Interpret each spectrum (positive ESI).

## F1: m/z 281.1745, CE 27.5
263.1639: 1000 <C16H23O3+ (H2O lost)>
67.0550: 500 <C5H7+>
91.0547: 372 <C7H7+>
105.0704: 362 <C8H9+>
93.0704: 305 <C7H9+>
81.0705: 278 <C6H9+>
119.0859: 267 <C9H11+>
143.0853: 267 <C11H11+>
245.1534: 261 <C16H21O2+ (2 H2O lost)>
147.0805: 258 <C10H11O+>
[M+H]+ of C16H24O4, probably CC1CCCC=CC2CC(O)CC2C(O)C=CC(=O)O1. Estimated probability 0.78.
Ranked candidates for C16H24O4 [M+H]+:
- 0.78 CC1CCCC=CC2CC(O)CC2C(O)C=CC(=O)O1
- 0.08 CC1C(=O)C=CC1C=CC(O)CCCCCCC(=O)O
- 0.14 none of these

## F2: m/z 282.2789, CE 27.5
70.0658: 1000 <C4H8N+>
282.2790: 914 <C18H36NO+ precursor>
81.0704: 212 <C6H9+>
56.0503: 192 <C3H6N+>
95.0860: 183 <C7H11+>
67.0550: 170 <C5H7+>
69.0705: 115 <C5H9+>
93.0704: 86 <C7H9+>
55.0550: 83 <C4H7+>
109.1015: 78 <C8H13+>
C18H36NO+; most likely C18H35NO as [M+H]+. No structure assigned. Estimated probability 0.78.
Ranked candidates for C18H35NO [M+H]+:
- 0.06 CC(O)CCCCCCCC1CCC(C)C2CCCN12
- 0.05 1-aminooctadeca-3,9-dien-2-ol, CCCCCCCCC=CCCCCC=CC(O)CN
- 0.89 none of these

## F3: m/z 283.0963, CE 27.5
283.0960: 1000 <C17H15O4+ precursor>
241.0851: 997
137.0234: 365 <C7H5O3+>
91.0547: 348 <C7H7+>
105.0704: 280 <C8H9+>
57.0705: 237
107.0129: 159
129.0703: 158 <C10H9+>
119.0857: 157 <C9H11+>
117.0699: 141 <C9H9+>
C17H15O4+; most likely C17H14O4 as [M+H]+. No structure assigned. Estimated probability 0.71.
Ranked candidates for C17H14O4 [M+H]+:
- 0.17 (4-oxo-2-phenyl-2,3-dihydrochromen-6-yl) acetate, CC(=O)Oc1ccc2c(c1)C(=O)CC(c1ccccc1)O2
- 0.03 (4-oxo-2-phenyl-2,3-dihydrochromen-7-yl) acetate, CC(=O)Oc1ccc2c(c1)OC(c1ccccc1)CC2=O
- 0.80 none of these

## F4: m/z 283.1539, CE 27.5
283.1537: 1000 <C15H23O5+ precursor>
57.0707: 972 <C4H9+>
81.0704: 414 <C6H9+>
247.1319: 374
105.0703: 356 <C8H9+>
131.0856: 335 <C10H11+>
265.1436: 330 <C15H21O4+ (H2O lost)>
79.0548: 327 <C6H7+>
109.0651: 295 <C7H9O+>
117.0699: 233 <C9H9+>
C15H23O5+; most likely C15H22O5 as [M+H]+. No structure assigned. Estimated probability 0.85.
Ranked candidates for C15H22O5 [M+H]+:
- 0.17 artemisinin, CC1CCC2C(C)C(=O)OC3OC4(C)CCC1C32OO4
- 0.06 O=C1CC2OC3CCC4OCCCC4OC3CCC2O1
- 0.05 Spirotenuipesine B, CC1(O)CCC2(C3OC4CC(CO)(O3)C2(C)C4)C2OC21
- 0.03 CC1CCC2CC(=O)OC3(C)OC4(C)CCC1C23OO4
- 0.69 none of these

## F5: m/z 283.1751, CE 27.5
89.0602: 1000 <C4H9O2+>
133.0860: 468 <C6H13O3+>
130.0864: 215
177.1127: 98 <C8H17O4+>
86.0972: 87
70.0660: 67
247.1347: 67
84.0815: 66
93.0708: 64 <C7H9+>
81.0704: 62 <C6H9+>
[M+H]+ of C12H26O7, probably Hexaethylene glycol, OCCOCCOCCOCCOCCOCCO. Likely class: Organooxygen compounds. Estimated probability 0.86.
Ranked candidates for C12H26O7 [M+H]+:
- 0.86 Hexaethylene glycol, OCCOCCOCCOCCOCCOCCO
- 0.14 none of these

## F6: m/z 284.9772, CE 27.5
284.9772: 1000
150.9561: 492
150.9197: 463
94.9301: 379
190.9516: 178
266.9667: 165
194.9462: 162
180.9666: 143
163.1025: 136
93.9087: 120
Reads as inorganic or metal-containing ion. Estimated probability 0.80.

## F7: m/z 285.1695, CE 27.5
57.0707: 1000 <C4H9+>
81.0705: 520 <C6H9+>
119.0858: 509 <C9H11+>
85.0654: 480 <C5H9O+>
267.1590: 460 <C15H23O4+ (H2O lost)>
91.0549: 445 <C7H7+>
109.0652: 417 <C7H9O+>
239.1641: 380 <C14H23O3+ (CH2O2 lost)>
221.1536: 310 <C14H21O2+ (CH2O2 + H2O lost)>
185.0445: 265 <C8H9O5+>
C15H25O5+; most likely C15H24O5 as [M+H]+. No structure assigned. Estimated probability 0.84.
Ranked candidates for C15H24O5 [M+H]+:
- 0.05 CC(C)CC(=O)C1=C(CO)C2CCC(C)(O)C(O)C2O1 (in silico)
- 0.05 Dihydroartemisinin, CC1CCC2C(C)C(O)OC3OC4(C)CCC1C32OO4
- 0.90 none of these

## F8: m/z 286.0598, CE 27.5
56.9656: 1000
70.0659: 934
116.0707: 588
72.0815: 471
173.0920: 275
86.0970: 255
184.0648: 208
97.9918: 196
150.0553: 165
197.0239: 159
Low-mass fragments fit 116.0707 C5H10NO2+, 86.0970 C5H12N+. Possible markers: 86.0970 (leucine or isoleucine immonium).

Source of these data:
Species named by the depositors: Ginkgo biloba
Mass spectrometer: Q Exactive
Project: Reference metabolome of Ginkgo biloba, several tissues, redundant spectra removed
